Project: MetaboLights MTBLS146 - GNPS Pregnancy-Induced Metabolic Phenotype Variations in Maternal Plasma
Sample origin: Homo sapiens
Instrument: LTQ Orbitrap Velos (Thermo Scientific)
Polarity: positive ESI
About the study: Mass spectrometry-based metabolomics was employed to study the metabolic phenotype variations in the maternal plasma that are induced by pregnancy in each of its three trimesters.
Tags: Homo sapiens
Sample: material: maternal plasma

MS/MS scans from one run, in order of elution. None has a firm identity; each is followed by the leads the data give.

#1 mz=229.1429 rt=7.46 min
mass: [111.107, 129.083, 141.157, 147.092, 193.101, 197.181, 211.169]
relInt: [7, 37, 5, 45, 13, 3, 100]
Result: Best ion formula, uncertain: C12H21O4+. A better scan would help confirm this. Much of the strong signal is not assigned to this ion.

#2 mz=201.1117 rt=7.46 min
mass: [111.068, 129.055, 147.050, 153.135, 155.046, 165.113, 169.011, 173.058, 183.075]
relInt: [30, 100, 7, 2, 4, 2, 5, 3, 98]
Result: Best ion formula, uncertain: C10H17O4+. A better scan would help confirm this. Much of the strong signal is not assigned to this ion.

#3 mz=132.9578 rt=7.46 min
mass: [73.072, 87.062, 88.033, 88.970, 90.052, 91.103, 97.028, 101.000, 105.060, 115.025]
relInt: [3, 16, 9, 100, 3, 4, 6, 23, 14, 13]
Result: Reads as inorganic or metal-containing ion. A better scan would help confirm this.

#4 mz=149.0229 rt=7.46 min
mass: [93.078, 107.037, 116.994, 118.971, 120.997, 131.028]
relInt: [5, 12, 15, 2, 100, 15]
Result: Best ion formula, uncertain: C8H5O3+. A better scan would help confirm this. Much of the strong signal is not assigned to this ion.

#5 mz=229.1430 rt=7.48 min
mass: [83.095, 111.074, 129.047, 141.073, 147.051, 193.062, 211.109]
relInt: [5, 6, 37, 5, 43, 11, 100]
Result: Best ion formula, uncertain: C12H21O4+. A better scan would help confirm this. Much of the strong signal is not assigned to this ion.

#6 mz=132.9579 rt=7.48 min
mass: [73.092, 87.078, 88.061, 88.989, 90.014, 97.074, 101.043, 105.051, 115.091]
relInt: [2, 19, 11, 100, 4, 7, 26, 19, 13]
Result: Reads as inorganic or metal-containing ion. A better scan would help confirm this.

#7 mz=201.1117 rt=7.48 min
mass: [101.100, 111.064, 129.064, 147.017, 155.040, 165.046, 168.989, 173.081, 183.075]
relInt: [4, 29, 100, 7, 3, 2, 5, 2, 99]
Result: Best ion formula, uncertain: C10H17O4+. A better scan would help confirm this. Much of the strong signal is not assigned to this ion.

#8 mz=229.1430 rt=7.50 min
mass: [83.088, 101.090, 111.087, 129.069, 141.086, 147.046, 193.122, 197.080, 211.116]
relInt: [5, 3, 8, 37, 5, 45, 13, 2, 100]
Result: Best ion formula, uncertain: C12H21O4+. A better scan would help confirm this. Much of the strong signal is not assigned to this ion.

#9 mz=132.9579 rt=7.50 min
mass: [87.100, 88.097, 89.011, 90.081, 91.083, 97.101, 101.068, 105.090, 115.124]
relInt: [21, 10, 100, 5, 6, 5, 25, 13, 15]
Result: Reads as inorganic or metal-containing ion. A better scan would help confirm this.

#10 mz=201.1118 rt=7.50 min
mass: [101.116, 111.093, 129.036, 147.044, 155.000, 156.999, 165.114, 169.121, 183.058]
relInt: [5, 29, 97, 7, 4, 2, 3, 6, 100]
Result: Best ion formula, uncertain: C10H17O4+. A better scan would help confirm this. Much of the strong signal is not assigned to this ion.

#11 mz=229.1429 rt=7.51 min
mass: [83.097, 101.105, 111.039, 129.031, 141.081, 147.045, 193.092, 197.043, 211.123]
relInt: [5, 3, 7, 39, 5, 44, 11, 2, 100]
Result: Best ion formula, uncertain: C12H21O4+. A better scan would help confirm this. Much of the strong signal is not assigned to this ion.

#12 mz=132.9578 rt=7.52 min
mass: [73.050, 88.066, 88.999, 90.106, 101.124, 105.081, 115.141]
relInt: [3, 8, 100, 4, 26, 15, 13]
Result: Reads as inorganic or metal-containing ion. A better scan would help confirm this.

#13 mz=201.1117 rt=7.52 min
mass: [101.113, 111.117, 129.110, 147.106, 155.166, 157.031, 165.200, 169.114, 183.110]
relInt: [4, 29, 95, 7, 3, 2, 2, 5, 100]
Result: Best ion formula, uncertain: C10H17O4+. A better scan would help confirm this. Much of the strong signal is not assigned to this ion.

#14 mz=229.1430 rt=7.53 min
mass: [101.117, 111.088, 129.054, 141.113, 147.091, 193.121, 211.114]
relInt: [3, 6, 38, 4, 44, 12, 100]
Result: Ion formula C12H21O4+; adduct and structure open. A better scan would help confirm this. Much of the strong signal is not assigned to this ion.

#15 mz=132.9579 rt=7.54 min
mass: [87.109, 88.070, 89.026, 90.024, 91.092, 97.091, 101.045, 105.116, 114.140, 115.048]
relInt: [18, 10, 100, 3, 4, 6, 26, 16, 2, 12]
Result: Reads as inorganic or metal-containing ion. A better scan would help confirm this.

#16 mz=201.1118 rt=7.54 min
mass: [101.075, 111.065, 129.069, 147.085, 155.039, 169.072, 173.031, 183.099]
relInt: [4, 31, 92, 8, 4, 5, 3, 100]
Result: Best ion formula, uncertain: C10H17O4+. A better scan would help confirm this.
